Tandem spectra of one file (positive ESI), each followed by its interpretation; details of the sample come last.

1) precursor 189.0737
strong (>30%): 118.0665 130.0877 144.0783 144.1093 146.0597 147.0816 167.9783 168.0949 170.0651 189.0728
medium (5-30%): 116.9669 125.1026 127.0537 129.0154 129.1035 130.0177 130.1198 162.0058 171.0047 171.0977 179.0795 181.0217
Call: No confident match or formula. RT = 1.6 min

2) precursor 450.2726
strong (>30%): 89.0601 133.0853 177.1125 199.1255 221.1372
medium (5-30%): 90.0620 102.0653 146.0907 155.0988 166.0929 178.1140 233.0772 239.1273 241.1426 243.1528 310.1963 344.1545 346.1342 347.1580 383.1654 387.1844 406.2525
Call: Low-mass fragments fit 102.0653 C3H8N3O+, 89.0601 C4H9O2+. RT = 3.4 min

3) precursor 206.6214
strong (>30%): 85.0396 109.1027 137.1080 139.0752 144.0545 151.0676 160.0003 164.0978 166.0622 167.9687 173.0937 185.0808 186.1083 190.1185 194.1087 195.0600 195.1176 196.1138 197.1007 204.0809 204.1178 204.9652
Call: No annotation. RT = 5.0 min

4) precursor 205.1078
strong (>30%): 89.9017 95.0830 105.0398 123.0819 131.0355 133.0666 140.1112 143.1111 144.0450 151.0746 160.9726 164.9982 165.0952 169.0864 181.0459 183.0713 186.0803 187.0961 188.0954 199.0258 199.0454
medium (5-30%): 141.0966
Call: Tentative composition C9H17O5+. Some main peaks are unassigned, so the spectrum may be mixed. RT = 2.1 min

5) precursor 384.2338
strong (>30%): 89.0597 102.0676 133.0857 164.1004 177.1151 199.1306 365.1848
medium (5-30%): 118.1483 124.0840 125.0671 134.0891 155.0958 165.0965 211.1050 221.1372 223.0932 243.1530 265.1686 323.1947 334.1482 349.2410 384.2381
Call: Low-mass fragments fit 89.0597 C4H9O2+. RT = 3.3 min

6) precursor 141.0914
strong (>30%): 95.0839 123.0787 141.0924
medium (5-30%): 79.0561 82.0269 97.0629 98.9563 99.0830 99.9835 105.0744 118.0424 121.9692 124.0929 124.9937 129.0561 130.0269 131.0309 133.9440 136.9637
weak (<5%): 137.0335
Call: Tentative composition C8H13O2+. RT = 2.5 min

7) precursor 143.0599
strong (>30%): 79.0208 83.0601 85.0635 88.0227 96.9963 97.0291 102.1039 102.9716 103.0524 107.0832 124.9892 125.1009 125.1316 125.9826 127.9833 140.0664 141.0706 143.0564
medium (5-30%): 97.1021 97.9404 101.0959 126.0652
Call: Neutral losses: HCl to 107.0832. RT = 3.1 min

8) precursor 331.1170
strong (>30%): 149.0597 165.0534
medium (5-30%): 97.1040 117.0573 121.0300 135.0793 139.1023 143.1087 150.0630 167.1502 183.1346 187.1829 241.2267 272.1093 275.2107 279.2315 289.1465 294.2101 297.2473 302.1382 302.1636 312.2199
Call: Ion formula C18H19O6+; adduct and structure open. A better scan would help confirm this. Some main peaks are unassigned, so the spectrum may be mixed. RT = 4.7 min

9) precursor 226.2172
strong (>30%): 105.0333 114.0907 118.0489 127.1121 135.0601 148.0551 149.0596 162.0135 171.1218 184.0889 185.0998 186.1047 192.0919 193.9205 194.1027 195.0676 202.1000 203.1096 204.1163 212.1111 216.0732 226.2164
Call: Tentative composition C14H28NO+. May be an in-source fragment. Some main peaks are unassigned, so the spectrum may be mixed. RT = 4.6 min

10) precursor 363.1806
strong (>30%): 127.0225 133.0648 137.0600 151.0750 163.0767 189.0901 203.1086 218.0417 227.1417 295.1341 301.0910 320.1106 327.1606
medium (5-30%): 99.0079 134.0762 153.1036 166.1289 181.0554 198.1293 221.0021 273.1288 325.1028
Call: Likely formula C20H26O6 ([M+H]+, ion C20H27O6+). RT = 3.1 min.
Annotated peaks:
- 99.0079 C4H3O3+
- 127.0225 C2H7O6+
- 133.0648 C9H9O+
- 137.0600 C8H9O2+
- 151.0750 C9H11O2+
- 163.0767 C10H11O2+
- 189.0901 C12H13O2+
- 203.1086 C13H15O2+
- 227.1417 C16H19O+
- 273.1288 C20H17O+ (loss of H10O5)
- 295.1341 C19H19O3+ (loss of CH8O3)
- 327.1606 C20H23O4+ (loss of 2 H2O)
Chance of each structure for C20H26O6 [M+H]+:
- Tetrahydrodehydrodiconiferyl alcohol, COc1cc(CC(CO)c2cc(CCCO)cc(OC)c2O)ccc1O (0.13)
- Secoisolariciresinol, COc1cc(CC(CO)C(CO)Cc2ccc(O)c(OC)c2)ccc1O (0.12)
- COc1cc(CC(CO)C(CO)Cc2ccc(O)c(CO)c2)ccc1O (0.03)
- none of these (0.72)

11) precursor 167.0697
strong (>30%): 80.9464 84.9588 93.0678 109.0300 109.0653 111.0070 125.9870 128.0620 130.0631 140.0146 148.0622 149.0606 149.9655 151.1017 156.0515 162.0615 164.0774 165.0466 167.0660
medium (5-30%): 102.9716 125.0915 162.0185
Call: Neutral losses: C4H8 to 111.0070. RT = 1.7 min

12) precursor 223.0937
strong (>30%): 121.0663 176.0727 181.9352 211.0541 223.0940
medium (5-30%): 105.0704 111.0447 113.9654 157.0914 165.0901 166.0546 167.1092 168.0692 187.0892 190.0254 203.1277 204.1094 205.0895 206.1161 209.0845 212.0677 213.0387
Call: Ion formula C10H16NaO4+; adduct and structure open. This ion alone may not settle the call. Some main peaks are unassigned, so the spectrum may be mixed. RT = 2.3 min

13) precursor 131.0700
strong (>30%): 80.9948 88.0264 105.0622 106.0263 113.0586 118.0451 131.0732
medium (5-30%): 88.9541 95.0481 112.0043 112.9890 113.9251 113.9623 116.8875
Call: Neutral losses: H2O to 113.0586, 2 H2O to 95.0481. RT = 1.3 min

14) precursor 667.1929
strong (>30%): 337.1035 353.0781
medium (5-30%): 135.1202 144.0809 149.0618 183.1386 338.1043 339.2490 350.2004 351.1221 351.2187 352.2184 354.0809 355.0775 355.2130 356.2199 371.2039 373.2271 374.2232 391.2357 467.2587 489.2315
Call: Low-mass fragments fit 144.0809 C10H10N+. RT = 5.6 min

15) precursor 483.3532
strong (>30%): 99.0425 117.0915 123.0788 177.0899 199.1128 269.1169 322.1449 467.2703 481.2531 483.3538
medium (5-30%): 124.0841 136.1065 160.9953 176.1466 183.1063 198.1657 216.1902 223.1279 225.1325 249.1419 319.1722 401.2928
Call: Tentative composition C24H51O9+. A better scan would help confirm this. Some main peaks are unassigned, so the spectrum may be mixed. RT = 4.5 min

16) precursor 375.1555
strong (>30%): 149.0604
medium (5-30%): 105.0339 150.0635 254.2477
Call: Candidate ion formulas, none certain: C19H23N2O6+ 0.52. The first would be C19H22N2O6 as [M+H]+. If C19H23N2O6+: main product ions: 149.0604 C9H9O2+, 105.0339 C7H5O+. RT = 5.6 min

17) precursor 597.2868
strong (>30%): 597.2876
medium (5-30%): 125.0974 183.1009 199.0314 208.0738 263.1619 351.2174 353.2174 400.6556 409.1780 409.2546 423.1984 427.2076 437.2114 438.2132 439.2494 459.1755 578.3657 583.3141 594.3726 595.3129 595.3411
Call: Tentative composition C28H46NaO12+. This ion alone may not settle the call. RT = 5.0 min.
Annotated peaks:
- 125.0974 C8H13O+
- 353.2174 C16H33O8+
- 409.2546 C21H38NaO6+
- 437.2114 C21H34NaO8+
- 597.2876 precursor

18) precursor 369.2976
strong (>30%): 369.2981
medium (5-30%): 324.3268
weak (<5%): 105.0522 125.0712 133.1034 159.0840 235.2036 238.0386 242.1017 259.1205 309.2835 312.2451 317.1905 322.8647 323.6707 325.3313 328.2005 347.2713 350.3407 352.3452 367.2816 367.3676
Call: Not annotated. RT = 7.1 min

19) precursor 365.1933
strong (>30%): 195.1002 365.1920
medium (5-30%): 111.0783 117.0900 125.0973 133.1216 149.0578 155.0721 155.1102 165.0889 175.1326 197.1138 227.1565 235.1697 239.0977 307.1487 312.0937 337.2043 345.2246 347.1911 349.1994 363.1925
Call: Low-mass fragments fit 133.1216 C7H17O2+, 125.0973 C8H13O+. RT = 3.8 min

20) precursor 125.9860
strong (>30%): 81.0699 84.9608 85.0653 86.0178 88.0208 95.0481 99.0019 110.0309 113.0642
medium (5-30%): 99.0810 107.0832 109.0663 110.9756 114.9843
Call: No annotation. RT = 1.3 min

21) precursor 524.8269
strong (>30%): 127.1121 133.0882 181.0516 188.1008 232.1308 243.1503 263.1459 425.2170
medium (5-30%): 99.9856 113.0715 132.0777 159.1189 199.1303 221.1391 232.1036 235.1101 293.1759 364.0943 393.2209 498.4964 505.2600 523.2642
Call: Low-mass fragments fit 113.0715 C5H9N2O+. RT = 3.6 min

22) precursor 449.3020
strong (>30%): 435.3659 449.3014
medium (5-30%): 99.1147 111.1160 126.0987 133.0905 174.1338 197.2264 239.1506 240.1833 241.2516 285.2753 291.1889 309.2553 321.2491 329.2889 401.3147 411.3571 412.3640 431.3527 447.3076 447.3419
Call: Low-mass fragments fit 111.1160 C8H15+. RT = 7.5 min

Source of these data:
Source: Homo sapiens
Instrument: maXis (Bruker Daltonics maXis series)
Study design: Human stool samples were profiled to compare high and low biomass swab and extraction approaches by LC-MS/MS. Runs include a dilution series of a stool sample and plate-based swab extractions.
Preparation in this study: Stool swab extraction in 96-well plates; C18 reversed-phase LC-MS/MS, positive mode, maXis QTOF.
Run details: material: human stool
Title: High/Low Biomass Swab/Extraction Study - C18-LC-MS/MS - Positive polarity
